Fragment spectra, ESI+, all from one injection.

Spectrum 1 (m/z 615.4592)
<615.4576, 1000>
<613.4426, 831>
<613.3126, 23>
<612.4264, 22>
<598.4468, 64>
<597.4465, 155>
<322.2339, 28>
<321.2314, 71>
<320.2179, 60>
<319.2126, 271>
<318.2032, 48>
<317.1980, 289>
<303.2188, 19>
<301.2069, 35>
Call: Neutral losses: H2O to 597.4465. Tentative formulas, best first: C33H63N2O8+, score 0.68. If right, neutral C33H62N2O8, [M+H]+. If C33H63N2O8+: assigned ions: 597.4465 C33H61N2O7+, 321.2314 C22H29N2+, 319.2126 C16H31O6+. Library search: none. tR 6.4 min.

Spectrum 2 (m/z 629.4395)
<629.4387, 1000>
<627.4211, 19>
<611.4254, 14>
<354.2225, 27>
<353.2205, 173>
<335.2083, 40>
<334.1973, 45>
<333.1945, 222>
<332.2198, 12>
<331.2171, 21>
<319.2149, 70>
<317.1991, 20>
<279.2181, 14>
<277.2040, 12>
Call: Tentative formulas, best first: C33H61N2O9+, score 0.38. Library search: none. tR 5.8 min.

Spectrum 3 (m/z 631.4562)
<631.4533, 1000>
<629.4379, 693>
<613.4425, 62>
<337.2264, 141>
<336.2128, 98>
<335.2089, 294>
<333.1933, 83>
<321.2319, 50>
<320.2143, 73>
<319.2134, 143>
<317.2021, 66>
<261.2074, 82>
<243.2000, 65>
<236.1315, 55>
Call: Formula: undetermined. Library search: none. tR 6.2 min.

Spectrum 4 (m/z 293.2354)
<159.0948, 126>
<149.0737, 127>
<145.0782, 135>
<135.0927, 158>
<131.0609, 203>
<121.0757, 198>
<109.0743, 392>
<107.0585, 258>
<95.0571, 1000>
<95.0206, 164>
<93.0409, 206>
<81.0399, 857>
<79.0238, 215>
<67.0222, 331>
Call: Formula: undetermined. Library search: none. tR 5.7 min.

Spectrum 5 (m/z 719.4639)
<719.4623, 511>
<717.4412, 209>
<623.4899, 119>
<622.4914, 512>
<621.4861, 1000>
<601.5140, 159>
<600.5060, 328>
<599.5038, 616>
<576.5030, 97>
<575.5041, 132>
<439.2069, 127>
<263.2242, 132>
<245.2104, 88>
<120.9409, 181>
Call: Tentative composition C39H69NaO8P+. Estimated probability 0.51. tR 6.5 min.
Peak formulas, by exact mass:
245.2104 C14H29O3+
599.5038 C37H68NaO4+
621.4861 C39H66NaO4+ loss of H3PO4
622.4914 C39H67NaO4+•
719.4623 C39H69NaO8P+ precursor

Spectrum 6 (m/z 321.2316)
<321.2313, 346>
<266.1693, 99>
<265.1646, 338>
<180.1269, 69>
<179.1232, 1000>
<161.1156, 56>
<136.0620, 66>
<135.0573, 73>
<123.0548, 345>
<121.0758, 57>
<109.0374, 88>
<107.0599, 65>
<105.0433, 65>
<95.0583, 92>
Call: Small ions: 121.0758 C7H9N2+, 107.0599 C6H7N2+. Formula: undetermined. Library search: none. tR 6.9 min.

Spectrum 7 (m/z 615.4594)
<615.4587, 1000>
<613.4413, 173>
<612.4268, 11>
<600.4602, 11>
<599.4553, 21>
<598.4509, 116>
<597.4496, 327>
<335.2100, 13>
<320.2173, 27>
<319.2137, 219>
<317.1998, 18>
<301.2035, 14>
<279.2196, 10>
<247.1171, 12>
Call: Neutral losses: H2O to 597.4496. Tentative formulas, best first: C33H63N2O8+, score 0.70. If right, neutral C33H62N2O8, [M+H]+. If C33H63N2O8+: fragment formulas: 597.4496 C33H61N2O7+, 317.1998 C22H25N2+. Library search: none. tR 6.3 min.

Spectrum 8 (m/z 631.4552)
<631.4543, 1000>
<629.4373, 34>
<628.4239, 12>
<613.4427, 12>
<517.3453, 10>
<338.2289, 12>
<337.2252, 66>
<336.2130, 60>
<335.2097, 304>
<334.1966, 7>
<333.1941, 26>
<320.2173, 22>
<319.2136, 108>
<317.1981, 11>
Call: Formula: undetermined. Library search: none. tR 6.0 min.

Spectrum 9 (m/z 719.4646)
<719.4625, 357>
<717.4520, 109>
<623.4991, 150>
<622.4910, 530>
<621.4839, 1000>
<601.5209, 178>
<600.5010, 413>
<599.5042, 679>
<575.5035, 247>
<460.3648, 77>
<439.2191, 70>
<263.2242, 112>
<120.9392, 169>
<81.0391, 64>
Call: Tentative composition C39H69NaO8P+. Estimated probability 0.51. tR 6.7 min.
Peak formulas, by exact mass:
599.5042 C37H68NaO4+
621.4839 C39H66NaO4+ loss of H3PO4
622.4910 C39H67NaO4+•
623.4991 C39H68NaO4+ loss of HO4P
719.4625 C39H69NaO8P+ precursor

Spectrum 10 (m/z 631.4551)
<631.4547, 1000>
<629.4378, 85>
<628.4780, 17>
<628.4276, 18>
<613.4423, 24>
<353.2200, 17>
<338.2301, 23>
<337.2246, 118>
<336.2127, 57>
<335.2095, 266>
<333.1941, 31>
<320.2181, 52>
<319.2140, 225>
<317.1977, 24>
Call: Tentative formulas, best first: C33H63N2O9+, score 0.13. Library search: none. tR 6.0 min.

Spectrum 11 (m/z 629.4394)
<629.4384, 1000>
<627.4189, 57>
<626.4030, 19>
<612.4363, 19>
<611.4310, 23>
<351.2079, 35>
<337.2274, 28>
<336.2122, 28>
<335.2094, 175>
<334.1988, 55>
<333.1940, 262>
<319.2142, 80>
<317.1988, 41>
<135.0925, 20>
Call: Formula: undetermined. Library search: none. tR 6.2 min.

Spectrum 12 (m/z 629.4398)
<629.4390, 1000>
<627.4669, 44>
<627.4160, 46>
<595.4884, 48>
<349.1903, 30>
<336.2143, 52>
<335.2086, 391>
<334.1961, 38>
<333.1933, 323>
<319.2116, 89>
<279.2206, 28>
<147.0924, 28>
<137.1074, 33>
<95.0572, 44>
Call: Small ions: 137.1074 C8H13N2+. Formula: undetermined. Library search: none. tR 6.3 min.

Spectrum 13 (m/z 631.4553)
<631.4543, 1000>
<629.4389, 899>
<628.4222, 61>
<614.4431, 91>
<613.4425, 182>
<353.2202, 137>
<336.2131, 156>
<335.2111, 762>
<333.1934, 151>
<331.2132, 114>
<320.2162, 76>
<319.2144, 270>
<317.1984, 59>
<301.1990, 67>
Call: Tentative composition C36H64NaO7+. tR 5.8 min.

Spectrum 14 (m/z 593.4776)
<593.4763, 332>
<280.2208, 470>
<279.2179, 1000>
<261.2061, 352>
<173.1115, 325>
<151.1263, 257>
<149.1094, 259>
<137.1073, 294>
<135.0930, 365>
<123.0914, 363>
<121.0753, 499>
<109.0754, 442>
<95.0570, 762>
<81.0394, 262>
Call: Small ions: 137.1073 C8H13N2+, 123.0914 C7H11N2+, 121.0753 C7H9N2+, 109.0754 C6H9N2+. Formula: undetermined. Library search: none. tR 6.1 min.

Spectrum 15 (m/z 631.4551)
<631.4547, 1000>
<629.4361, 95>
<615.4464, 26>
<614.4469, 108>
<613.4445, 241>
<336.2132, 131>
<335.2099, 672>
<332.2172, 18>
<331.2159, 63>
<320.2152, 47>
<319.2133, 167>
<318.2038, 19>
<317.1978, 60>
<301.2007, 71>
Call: Neutral losses: H2O to 613.4445. Formula: undetermined. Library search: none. tR 5.8 min.

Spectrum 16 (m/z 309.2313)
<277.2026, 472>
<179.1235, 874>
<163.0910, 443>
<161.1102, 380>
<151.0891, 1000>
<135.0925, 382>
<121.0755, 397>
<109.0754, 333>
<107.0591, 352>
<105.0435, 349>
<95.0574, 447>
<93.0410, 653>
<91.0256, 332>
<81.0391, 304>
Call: Small ions: 121.0755 C7H9N2+, 109.0754 C6H9N2+. Formula: undetermined. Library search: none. tR 5.8 min.

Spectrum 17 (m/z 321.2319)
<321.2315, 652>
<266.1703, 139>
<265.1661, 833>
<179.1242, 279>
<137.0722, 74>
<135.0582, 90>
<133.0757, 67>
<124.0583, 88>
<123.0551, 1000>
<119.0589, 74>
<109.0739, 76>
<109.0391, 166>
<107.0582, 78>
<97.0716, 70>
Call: Small ions: 133.0757 C8H9N2+, 109.0391 C5H5N2O+. Formula: undetermined. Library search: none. tR 6.5 min.

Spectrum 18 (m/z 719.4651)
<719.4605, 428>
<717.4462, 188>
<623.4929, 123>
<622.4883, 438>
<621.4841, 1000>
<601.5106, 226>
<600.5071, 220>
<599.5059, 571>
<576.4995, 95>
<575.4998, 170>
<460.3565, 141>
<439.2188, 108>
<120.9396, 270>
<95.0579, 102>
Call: Tentative composition C39H69NaO8P+. tR 6.6 min.

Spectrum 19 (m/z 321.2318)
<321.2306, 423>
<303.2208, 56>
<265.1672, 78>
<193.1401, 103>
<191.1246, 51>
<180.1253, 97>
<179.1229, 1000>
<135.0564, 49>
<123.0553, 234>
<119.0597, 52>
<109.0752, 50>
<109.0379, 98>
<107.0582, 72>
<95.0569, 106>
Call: Small ions: 119.0597 C7H7N2+. Formula: undetermined. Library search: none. tR 6.0 min.

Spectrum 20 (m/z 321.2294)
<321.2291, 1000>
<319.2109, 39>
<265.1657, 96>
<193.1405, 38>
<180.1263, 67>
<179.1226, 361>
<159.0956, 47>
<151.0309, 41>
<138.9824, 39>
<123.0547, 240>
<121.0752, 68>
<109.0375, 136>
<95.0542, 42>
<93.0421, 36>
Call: Neutral losses: C4H8 to 265.1657. Small ions: 121.0752 C7H9N2+. Formula: undetermined. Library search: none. tR 5.6 min.

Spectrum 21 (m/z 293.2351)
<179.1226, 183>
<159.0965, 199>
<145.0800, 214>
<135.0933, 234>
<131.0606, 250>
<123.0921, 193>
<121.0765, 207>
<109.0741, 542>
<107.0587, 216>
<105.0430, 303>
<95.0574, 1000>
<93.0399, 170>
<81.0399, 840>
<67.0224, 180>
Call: Small ions: 123.0921 C7H11N2+, 121.0765 C7H9N2+. Formula: undetermined. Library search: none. tR 5.6 min.

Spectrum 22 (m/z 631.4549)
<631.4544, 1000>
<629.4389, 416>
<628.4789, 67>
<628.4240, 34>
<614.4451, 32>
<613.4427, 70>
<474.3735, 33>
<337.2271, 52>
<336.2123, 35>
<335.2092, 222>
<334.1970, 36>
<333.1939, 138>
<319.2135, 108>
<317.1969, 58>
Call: Tentative composition C36H64NaO7+. tR 6.0 min.

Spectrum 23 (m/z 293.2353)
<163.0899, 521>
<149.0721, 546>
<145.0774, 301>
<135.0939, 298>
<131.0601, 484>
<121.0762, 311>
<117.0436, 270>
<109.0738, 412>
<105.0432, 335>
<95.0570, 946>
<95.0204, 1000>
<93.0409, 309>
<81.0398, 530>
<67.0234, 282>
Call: Small ions: 121.0762 C7H9N2+. Formula: undetermined. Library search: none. tR 5.7 min.

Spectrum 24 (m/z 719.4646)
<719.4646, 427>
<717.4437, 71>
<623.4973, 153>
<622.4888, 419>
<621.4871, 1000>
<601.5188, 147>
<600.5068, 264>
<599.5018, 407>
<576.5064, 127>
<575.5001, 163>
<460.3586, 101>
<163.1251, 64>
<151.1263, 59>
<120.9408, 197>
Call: Tentative composition C39H69NaO8P+. Estimated probability 0.51. tR 6.7 min.
Peak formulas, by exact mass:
599.5018 C37H68NaO4+
621.4871 C39H66NaO4+ loss of H3PO4
719.4646 C39H69NaO8P+ precursor

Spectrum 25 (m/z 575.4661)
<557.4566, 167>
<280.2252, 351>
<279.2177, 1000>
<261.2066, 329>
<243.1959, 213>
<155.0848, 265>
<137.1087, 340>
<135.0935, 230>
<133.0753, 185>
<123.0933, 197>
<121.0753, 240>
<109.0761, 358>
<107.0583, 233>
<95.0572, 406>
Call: Small ions: 155.0848 C12H11+, 133.0753 C8H9N2+, 121.0753 C7H9N2+, 109.0761 C6H9N2+. Formula: undetermined. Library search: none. tR 6.4 min.

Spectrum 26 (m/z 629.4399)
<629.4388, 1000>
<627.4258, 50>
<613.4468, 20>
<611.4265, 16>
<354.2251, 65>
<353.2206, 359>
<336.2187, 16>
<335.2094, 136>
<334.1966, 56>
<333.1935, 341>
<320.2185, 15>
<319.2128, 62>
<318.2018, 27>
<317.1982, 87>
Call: Formula: undetermined. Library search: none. tR 5.9 min.

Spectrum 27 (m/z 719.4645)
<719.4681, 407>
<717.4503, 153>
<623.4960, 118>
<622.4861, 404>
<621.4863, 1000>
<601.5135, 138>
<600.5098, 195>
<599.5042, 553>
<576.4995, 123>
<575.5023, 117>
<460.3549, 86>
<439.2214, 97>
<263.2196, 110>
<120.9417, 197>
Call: Tentative composition C39H69NaO8P+. Estimated probability 0.51. tR 6.5 min.
Peak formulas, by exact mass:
439.2214 C21H37NaO6P+
599.5042 C37H68NaO4+
621.4863 C39H66NaO4+ loss of H3PO4
719.4681 C39H69NaO8P+ precursor

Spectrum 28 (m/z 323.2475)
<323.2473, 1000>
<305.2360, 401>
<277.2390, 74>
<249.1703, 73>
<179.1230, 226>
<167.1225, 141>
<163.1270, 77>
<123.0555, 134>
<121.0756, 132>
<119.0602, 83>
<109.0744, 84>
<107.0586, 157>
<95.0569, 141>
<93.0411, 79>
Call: Neutral losses: H2O to 305.2360. Small ions: 123.0555 C6H7N2O+, 121.0756 C7H9N2+, 119.0602 C7H7N2+. Formula: undetermined. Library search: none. tR 6.1 min.

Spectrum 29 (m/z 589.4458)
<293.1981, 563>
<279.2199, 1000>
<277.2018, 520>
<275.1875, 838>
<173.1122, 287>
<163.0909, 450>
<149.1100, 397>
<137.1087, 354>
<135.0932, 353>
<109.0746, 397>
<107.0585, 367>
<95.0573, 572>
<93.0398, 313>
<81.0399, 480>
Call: Formula: undetermined. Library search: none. tR 5.8 min.

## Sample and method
Species named by the depositors: Several mushrooms species
MS platform: impact HD
Extract: methanol
Setting: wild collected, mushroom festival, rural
Material: mushroom fruiting body tissue
Dataset: Mount Pisgah Mushrooms 2019 Samples
MassIVE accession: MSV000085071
